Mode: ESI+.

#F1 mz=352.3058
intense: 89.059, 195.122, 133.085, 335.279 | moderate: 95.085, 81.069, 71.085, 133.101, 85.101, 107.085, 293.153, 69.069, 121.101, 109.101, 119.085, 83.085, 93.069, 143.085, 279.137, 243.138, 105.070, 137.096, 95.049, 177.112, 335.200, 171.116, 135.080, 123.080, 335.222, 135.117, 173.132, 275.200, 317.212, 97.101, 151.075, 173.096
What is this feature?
Best ion formula, uncertain: C18H42NO5+. (p = 0.57). It comes off at 10.1 min.
Peak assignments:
69.069 C5H9+
71.085 C5H11+
81.069 C6H9+
83.085 C6H11+
85.101 C6H13+
93.069 C7H9+
95.049 C6H7O+
95.085 C7H11+
97.101 C7H13+
105.070 C8H9+
107.085 C8H11+
109.101 C8H13+
119.085 C9H11+
121.101 C9H13+
123.080 C8H11O+
133.101 C10H13+
135.080 C9H11O+
135.117 C10H15+
137.096 C9H13O+
173.132 C13H17+ (loss of C5H25NO5)
195.122 C8H19O5+ (loss of C10H23N)
335.279 C18H39O5+ (loss of NH3)

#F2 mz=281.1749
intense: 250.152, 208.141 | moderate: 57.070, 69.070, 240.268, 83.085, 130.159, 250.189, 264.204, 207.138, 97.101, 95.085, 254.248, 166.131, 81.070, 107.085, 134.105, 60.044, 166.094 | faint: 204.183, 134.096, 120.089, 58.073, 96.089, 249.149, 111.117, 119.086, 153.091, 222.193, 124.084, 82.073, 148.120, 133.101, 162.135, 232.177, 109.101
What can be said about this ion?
Best ion formula, uncertain: C16H25O4+. Some main peaks are unassigned, so the spectrum may be mixed. It comes off at 10.3 min.

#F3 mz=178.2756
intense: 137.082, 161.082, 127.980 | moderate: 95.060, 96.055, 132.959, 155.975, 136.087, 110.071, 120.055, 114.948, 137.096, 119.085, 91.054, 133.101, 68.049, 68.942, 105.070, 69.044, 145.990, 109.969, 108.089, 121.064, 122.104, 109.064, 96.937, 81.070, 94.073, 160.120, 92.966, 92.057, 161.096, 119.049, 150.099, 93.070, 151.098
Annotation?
Unassigned. It comes off at 10.4 min.

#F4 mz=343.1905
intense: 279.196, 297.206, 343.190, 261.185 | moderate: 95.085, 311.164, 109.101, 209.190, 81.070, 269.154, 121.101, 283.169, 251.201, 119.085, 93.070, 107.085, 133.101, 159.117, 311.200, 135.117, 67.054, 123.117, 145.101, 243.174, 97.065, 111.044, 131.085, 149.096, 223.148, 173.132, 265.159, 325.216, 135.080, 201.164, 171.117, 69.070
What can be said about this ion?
Composition C21H27O4+; not identified further. (p = 0.99). It comes off at 10.5 min.
Peak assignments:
67.054 C5H7+
69.070 C5H9+
81.070 C6H9+
93.070 C7H9+
95.085 C7H11+
97.065 C6H9O+
107.085 C8H11+
109.101 C8H13+
111.044 C6H7O2+
119.085 C9H11+
121.101 C9H13+
123.117 C9H15+
131.085 C10H11+
133.101 C10H13+
135.080 C9H11O+
135.117 C10H15+
145.101 C11H13+ (loss of C10H14O4)
149.096 C10H13O+ (loss of C11H14O3)
159.117 C12H15+ (loss of C9H12O4)
171.117 C13H15+ (loss of C8H12O4)
173.132 C13H17+ (loss of C8H10O4)
201.164 C15H21+ (loss of C6H6O4)
223.148 C17H19+ (loss of C4H8O4)
243.174 C17H23O+ (loss of C4H4O3)
261.185 C17H25O2+ (loss of C4H2O2)
265.159 C19H21O+ (loss of C2H6O3)
269.154 C18H21O2+ (loss of C3H6O2)
283.169 C19H23O2+ (loss of C2H4O2)
311.164 C20H23O3+ (loss of CH4O)
343.190 C21H27O4+ (precursor)

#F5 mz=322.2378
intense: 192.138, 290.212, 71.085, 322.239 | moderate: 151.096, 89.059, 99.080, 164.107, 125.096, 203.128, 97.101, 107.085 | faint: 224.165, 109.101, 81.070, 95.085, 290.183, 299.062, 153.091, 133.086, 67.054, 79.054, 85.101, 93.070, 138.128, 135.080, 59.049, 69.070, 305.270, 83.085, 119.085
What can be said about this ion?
Formula candidates: C19H32NO3+ 0.88. Top candidate: [M+H]+ of C19H31NO3. Under C19H32NO3+: assigned ions: 290.212 C18H28NO2+, 224.165 C13H22NO2+, 192.138 C12H18NO+, 164.107 C10H14NO+, 153.091 C9H13O2+, 138.128 C9H16N+, 135.080 C9H11O+, 125.096 C8H13O+, 119.085 C9H11+, 109.101 C8H13+, 107.085 C8H11+, 99.080 C6H11O+, 97.101 C7H13+, 95.085 C7H11+, 93.070 C7H9+, 85.101 C6H13+, 83.085 C6H11+, 81.070 C6H9+, 79.054 C6H7+, 71.085 C5H11+, 69.070 C5H9+, 67.054 C5H7+, 59.049 C3H7O+. Losses from the precursor: CH4O to 290.212. It comes off at 10.6 min.

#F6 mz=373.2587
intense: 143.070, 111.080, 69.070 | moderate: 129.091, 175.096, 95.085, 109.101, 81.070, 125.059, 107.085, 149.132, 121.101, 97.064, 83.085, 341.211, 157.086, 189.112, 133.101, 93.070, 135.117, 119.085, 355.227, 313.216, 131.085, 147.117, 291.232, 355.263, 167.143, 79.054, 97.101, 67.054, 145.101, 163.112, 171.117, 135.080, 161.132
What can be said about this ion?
Best ion formula, uncertain: C20H37O6+. (p = 0.54). It comes off at 10.6 min.
Peak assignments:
67.054 C5H7+
69.070 C5H9+
79.054 C6H7+
81.070 C6H9+
83.085 C6H11+
93.070 C7H9+
95.085 C7H11+
97.064 C6H9O+
97.101 C7H13+
107.085 C8H11+
109.101 C8H13+
111.080 C7H11O+
119.085 C9H11+
121.101 C9H13+
125.059 C7H9O2+
129.091 C7H13O2+
131.085 C10H11+
133.101 C10H13+
135.080 C9H11O+
135.117 C10H15+
143.070 C7H11O3+
145.101 C11H13+
147.117 C11H15+
149.132 C11H17+
157.086 C8H13O3+
161.132 C12H17+
163.112 C11H15O+
167.143 C11H19O+
171.117 C13H15+
175.096 C8H15O4+ (loss of C12H22O2)
189.112 C9H17O4+ (loss of C11H20O2)
291.232 C19H31O2+ (loss of CH6O4)

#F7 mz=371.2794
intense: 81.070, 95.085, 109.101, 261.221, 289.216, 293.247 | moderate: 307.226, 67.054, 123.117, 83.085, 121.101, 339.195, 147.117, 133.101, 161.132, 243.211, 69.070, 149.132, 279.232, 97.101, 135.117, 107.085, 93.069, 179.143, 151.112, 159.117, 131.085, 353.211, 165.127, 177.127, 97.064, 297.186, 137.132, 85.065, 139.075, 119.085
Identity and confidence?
Ion C21H39O5+, likely [M+H]+ of C21H38O5; structure open. (p = 0.75). It comes off at 10.8 min.
Peak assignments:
67.054 C5H7+
69.070 C5H9+
81.070 C6H9+
83.085 C6H11+
85.065 C5H9O+
93.069 C7H9+
95.085 C7H11+
97.064 C6H9O+
97.101 C7H13+
107.085 C8H11+
109.101 C8H13+
119.085 C9H11+
121.101 C9H13+
123.117 C9H15+
131.085 C10H11+
133.101 C10H13+
135.117 C10H15+
137.132 C10H17+
139.075 C8H11O2+
147.117 C11H15+
149.132 C11H17+
151.112 C10H15O+
159.117 C12H15+
161.132 C12H17+
165.127 C11H17O+
177.127 C12H17O+ (loss of C9H22O4)
179.143 C12H19O+ (loss of C9H20O4)
243.211 C18H27+ (loss of C3H12O5)
261.221 C18H29O+ (loss of C3H10O4)
279.232 C18H31O2+ (loss of C3H8O3)
289.216 C19H29O2+ (loss of C2H10O3)
293.247 C19H33O2+ (loss of C2H6O3)
307.226 C19H31O3+ (loss of C2H8O2)

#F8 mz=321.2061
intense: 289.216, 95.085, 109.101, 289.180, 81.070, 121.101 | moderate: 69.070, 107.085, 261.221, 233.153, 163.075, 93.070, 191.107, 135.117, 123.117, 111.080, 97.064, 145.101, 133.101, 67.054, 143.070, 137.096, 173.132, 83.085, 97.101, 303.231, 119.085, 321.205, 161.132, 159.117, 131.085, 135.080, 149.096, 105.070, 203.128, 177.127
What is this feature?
Composition C19H29O4+; not identified further. (p = 1.00). It comes off at 10.8 min.
Peak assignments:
67.054 C5H7+
69.070 C5H9+
81.070 C6H9+
83.085 C6H11+
93.070 C7H9+
95.085 C7H11+
97.064 C6H9O+
97.101 C7H13+
105.070 C8H9+
107.085 C8H11+
109.101 C8H13+
111.080 C7H11O+
119.085 C9H11+
121.101 C9H13+
123.117 C9H15+ (loss of C10H14O4)
131.085 C10H11+ (loss of C9H18O4)
133.101 C10H13+ (loss of C9H16O4)
135.080 C9H11O+ (loss of C10H18O3)
135.117 C10H15+ (loss of C9H14O4)
137.096 C9H13O+ (loss of C10H16O3)
143.070 C7H11O3+ (loss of C12H18O)
145.101 C11H13+ (loss of C8H16O4)
149.096 C10H13O+ (loss of C9H16O3)
159.117 C12H15+ (loss of C7H14O4)
161.132 C12H17+ (loss of C7H12O4)
163.075 C10H11O2+ (loss of C9H18O2)
173.132 C13H17+ (loss of C6H12O4)
177.127 C12H17O+ (loss of C7H12O3)
191.107 C12H15O2+ (loss of C7H14O2)
203.128 C10H19O4+ (loss of C9H10)
233.153 C15H21O2+ (loss of C4H8O2)
289.180 C18H25O3+ (loss of CH4O)
321.205 C19H29O4+ (precursor)

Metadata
Acquired on: Orbitrap Fusion Lumos
This injection: method: positive mode, MS2, Orbitrap Fusion Lumos; material: algal extract mixed with marine dissolved organic matter
Dataset: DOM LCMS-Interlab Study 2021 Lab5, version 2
